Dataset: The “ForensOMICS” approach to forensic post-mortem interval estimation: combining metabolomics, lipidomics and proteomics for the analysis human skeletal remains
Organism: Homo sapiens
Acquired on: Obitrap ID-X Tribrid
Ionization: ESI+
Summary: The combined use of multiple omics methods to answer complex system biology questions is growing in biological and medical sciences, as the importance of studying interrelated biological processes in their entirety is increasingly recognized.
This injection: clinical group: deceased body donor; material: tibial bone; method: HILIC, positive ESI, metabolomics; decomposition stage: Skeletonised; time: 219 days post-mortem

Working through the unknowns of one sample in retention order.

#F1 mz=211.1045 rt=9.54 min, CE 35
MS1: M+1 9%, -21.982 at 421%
[54.942,14] [66.969,12] [83.005,11] [94.887,11] [112.065,13] [124.036,100][C4H7NNaO2+ (loss of C4H9NO)] [152.031,64][C5H7NNaO3+ (loss of C3H9N)] [211.105,51][C8H16N2NaO3+ (precursor)]
Interpretation: Likely formula C8H16N2O3 ([M+Na]+, ion C8H16N2NaO3+). This scan alone may not settle the call.
Ranked candidates for C8H16N2O3 [M+Na]+: DIBOA tetrahexose, C[N+](C)(C)C(CCC(N)=O)C(=O)[O-], p=0.23; not listed, p=0.77

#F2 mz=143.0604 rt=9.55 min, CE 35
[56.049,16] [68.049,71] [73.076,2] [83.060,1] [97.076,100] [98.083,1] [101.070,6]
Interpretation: Formula: undetermined. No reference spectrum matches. The spectrum may be mixed.

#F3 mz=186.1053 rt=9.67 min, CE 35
[57.070,61][C4H9+] [58.080,25] [71.085,34][C5H11+] [125.862,25] [127.032,100][C5H7N2S+ (loss of C3H9N)] [186.105,78][C8H16N3S+ (precursor)]
Interpretation: Ion formula probably C8H16N3S+. May be an in-source fragment. The spectrum may be mixed.

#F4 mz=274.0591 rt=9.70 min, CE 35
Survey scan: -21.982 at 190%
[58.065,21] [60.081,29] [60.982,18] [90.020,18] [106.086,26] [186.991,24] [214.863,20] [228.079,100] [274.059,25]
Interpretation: Formula: undetermined. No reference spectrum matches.

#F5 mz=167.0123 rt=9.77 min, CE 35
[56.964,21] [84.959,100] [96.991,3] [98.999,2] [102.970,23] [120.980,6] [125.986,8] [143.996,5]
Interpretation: Likely inorganic or metal-containing ion. The spectrum may be mixed.

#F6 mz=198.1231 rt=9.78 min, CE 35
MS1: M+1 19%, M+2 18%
[58.065,29][C3H8N+] [60.080,23][C3H10N+] [69.024,14] [86.096,27][C5H12N+] [91.054,41][C7H7+] [95.060,100][C5H7N2+] [112.999,20] [114.041,15] [139.015,35]
Interpretation: Ion formula probably C9H16N3O2+.
Ranked candidates for C9H15N3O2 [M+H]+: Hercynine, C[N+](C)(C)C(Cc1cnc[nH]1)C(=O)[O-], p=0.20; not listed, p=0.80

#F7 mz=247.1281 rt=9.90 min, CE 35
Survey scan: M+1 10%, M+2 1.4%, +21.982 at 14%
[55.054,7][C4H7+] [56.049,5][C3H6N+] [72.080,100][C4H10N+ valine immonium] [84.044,70][C4H6NO+] [118.086,37][C5H12NO2+ from *NC(C(=O)O)C(C)C] [130.049,14][C5H8NO3+ from *C(=O)CCC(N)C(=O)O] [156.101,5][C8H14NO2+ (loss of C2H5NO3)] [184.096,28][C9H14NO3+ (loss of CH5NO2)] [230.102,16][C10H16NO5+ (loss of NH3)] [247.128,7][C10H19N2O5+ (precursor)]
Interpretation: [M+H]+ of C10H18N2O5, probably gamma-glutamylvaline, CC(C)C(NC(=O)CCC(N)C(=O)O)C(=O)O.
Ranked candidates for C10H18N2O5 [M+H]+: gamma-glutamylvaline, CC(C)C(NC(=O)CCC(N)C(=O)O)C(=O)O, p=0.71; 2-amino-5-[[(1S)-1-carboxybutyl]amino]-5-oxopentanoic acid, CCCC(NC(=O)CCC(N)C(=O)O)C(=O)O, p=0.04; not listed, p=0.25

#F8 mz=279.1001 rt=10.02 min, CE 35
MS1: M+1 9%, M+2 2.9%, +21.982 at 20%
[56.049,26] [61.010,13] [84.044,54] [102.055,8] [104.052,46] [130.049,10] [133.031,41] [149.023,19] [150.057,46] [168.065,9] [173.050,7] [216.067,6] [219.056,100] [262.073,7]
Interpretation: Losses from the precursor: C5H7NO3 to 150.057. Formula: undetermined. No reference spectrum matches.

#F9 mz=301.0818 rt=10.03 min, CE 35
[70.065,100][C4H8N+] [100.063,7] [127.086,60][C6H11N2O+] [135.171,9] [155.081,41][C7H11N2O2+] [164.920,17] [172.040,12][C5H11NNaO2S+] [226.118,10] [233.087,10]
Interpretation: [M+Na]+ of C10H18N2O5S, probably gamma-Glutamylmethionine, CSCCC(NC(=O)CCC(N)C(=O)O)C(=O)O. Class: Carboxylic acids and derivatives. This ion alone may not settle the call. The spectrum may be mixed.

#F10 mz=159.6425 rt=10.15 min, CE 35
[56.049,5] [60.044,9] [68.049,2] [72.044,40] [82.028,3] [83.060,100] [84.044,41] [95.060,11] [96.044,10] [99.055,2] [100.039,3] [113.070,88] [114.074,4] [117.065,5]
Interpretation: Formula: undetermined. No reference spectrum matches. The spectrum may be mixed.

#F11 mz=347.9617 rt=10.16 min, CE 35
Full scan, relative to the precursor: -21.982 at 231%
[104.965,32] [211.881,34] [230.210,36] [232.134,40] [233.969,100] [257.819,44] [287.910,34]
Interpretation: Likely inorganic or metal-containing ion.

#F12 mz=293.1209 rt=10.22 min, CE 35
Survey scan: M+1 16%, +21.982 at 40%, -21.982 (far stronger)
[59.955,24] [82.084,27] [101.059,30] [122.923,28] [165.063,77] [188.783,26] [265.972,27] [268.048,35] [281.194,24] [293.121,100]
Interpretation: The ion is C11H18N4NaO4+. This ion alone may not settle the call.

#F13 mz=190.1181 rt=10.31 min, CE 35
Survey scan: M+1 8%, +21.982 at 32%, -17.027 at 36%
[70.065,100][C4H8N+] [81.000,14] [113.070,35][C5H9N2O+ (loss of C2H7NO2)] [113.969,16] [120.141,15] [159.076,44][C6H11N2O3+ (loss of CH5N)]
Interpretation: Likely formula C7H15N3O3 ([M+H]+, ion C7H16N3O3+).

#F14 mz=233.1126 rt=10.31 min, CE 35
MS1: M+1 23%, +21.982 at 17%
[56.049,40][C3H6N+] [58.065,100][C3H8N+] [84.044,88][C4H6NO+] [93.899,38] [97.915,40] [104.070,77][C4H10NO2+] [125.074,41] [130.049,46][C5H8NO3+] [136.180,45] [164.920,70] [170.081,59][C8H12NO3+ (loss of CH5NO2)] [210.784,42] [216.086,60][C9H14NO5+ (loss of NH3)]
Interpretation: [M+H]+ of C9H16N2O5, probably gamma-Glutamyl-2-aminobutyric acid, CCC(NC(=O)CCC(N)C(=O)O)C(=O)O.
Ranked candidates for C9H16N2O5 [M+H]+: gamma-Glutamyl-2-aminobutyric acid, CCC(NC(=O)CCC(N)C(=O)O)C(=O)O, p=0.77; not listed, p=0.23

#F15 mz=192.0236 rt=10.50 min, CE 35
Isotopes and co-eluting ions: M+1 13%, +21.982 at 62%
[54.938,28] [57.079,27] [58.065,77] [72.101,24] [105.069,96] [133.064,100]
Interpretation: Formula: undetermined. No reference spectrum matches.

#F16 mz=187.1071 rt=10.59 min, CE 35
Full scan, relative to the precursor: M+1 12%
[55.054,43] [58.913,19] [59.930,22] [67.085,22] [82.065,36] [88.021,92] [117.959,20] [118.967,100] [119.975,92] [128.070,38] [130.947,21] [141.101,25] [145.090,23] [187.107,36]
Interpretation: The ion is C8H15N2O3+. This ion alone may not settle the call. Much of the strong signal is not assigned to this ion.

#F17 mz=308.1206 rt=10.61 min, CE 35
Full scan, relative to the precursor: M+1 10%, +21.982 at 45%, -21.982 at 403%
[107.917,20] [117.003,16] [195.073,41][C7H12N2NaO3+] [238.014,17] [279.909,18] [308.121,100][C12H19N3NaO5+ (precursor)]
Interpretation: Likely formula C12H19N3O5 ([M+Na]+, ion C12H19N3NaO5+). This ion alone may not settle the call.

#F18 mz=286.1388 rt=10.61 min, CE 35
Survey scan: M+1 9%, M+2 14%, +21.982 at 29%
[70.065,59][C4H8N+] [72.044,55][C3H6NO+] [83.060,69][C4H7N2+] [84.044,72][C4H6NO+] [95.060,30][C5H7N2+] [113.070,90][C5H9N2O+] [128.090,32] [130.049,61][C5H8NO3+] [141.065,100][C6H9N2O2+] [147.076,29][C5H11N2O3+] [158.092,72][C6H12N3O2+] [159.076,57][C6H11N2O3+] [252.096,44][C11H14N3O4+ (loss of CH6O)] [270.107,71][C11H16N3O5+ (loss of CH4)]
Interpretation: Ion formula probably C12H20N3O5+.

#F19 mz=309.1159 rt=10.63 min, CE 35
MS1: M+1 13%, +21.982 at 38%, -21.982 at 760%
[59.049,100][C3H7O+] [96.982,28] [163.047,44][C6H8N2NaO2+] [181.057,47][C6H10N2NaO3+] [237.942,24] [261.940,25] [286.172,20] [291.105,59][C11H16N4NaO4+ (loss of H2O)] [309.116,86][C11H18N4NaO5+ (precursor)]
Interpretation: Likely formula C11H18N4O5 ([M+Na]+, ion C11H18N4NaO5+). Class: Carboxylic acids and derivatives. This ion alone may not settle the call.

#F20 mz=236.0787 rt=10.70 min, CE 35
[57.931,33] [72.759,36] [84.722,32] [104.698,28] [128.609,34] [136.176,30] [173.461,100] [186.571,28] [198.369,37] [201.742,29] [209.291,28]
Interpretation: The ion is C9H15KN3O2+. This ion alone may not settle the call. Much of the strong signal is not assigned to this ion.

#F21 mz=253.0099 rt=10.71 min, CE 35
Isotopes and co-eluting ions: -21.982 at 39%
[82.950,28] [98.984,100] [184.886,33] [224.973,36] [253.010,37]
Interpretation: Likely inorganic or metal-containing ion.

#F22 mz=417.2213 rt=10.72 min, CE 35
[117.041,10][C5H6N2Na+] [133.037,23][C5H6N2NaO+] [144.901,11] [146.068,20][C6H9N3Na+] [159.969,10] [161.091,14][C6H13N2O3+] [194.784,10] [220.105,100][C9H15N3NaO2+]
Interpretation: Ion formula probably C18H30N6NaO4+.

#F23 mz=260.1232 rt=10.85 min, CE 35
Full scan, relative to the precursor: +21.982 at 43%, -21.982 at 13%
[79.101,17] [86.060,100][C4H8NO+] [130.941,17] [132.065,17][C5H10NO3+] [189.086,51][C7H13N2O4+ (loss of C3H5NO)]
Interpretation: Likely formula C10H17N3O5 ([M+H]+, ion C10H18N3O5+).

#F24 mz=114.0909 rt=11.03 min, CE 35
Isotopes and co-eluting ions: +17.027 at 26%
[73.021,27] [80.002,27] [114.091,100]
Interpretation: Ion formula probably C6H12NO+. May be an in-source fragment.

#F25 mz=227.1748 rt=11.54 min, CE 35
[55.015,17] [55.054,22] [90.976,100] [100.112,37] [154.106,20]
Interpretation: Ion formula probably C12H23N2O2+. Much of the strong signal is not assigned to this ion. The spectrum may be mixed.

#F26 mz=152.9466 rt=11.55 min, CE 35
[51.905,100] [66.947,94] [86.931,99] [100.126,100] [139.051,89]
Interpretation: Likely inorganic or metal-containing ion.

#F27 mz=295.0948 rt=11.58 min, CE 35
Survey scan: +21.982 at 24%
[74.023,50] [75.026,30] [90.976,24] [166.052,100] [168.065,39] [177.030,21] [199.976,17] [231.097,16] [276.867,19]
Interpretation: Losses from the precursor: C5H7NO3 to 166.052. Candidate ion formulas, none certain: C10H19N2O6S+ 0.14. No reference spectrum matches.

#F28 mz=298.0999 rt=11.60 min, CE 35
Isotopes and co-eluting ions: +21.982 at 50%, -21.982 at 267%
[78.085,56] [87.044,100][C4H7O2+] [91.047,50] [151.047,69][C5H8N2NaO2+] [169.058,64][C5H10N2NaO3+] [169.079,60]
Interpretation: [M+Na]+ of C10H17N3O6; best candidate, uncertain: gamma-Glutamylglutamine, NC(=O)CCC(NC(=O)CCC(N)C(=O)O)C(=O)O. This ion alone may not settle the call.

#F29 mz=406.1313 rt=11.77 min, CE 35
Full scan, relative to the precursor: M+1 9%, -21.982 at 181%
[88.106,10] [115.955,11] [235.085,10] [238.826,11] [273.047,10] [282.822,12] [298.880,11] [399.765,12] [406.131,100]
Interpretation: The ion is C14H25NNaO11+. This ion alone may not settle the call.
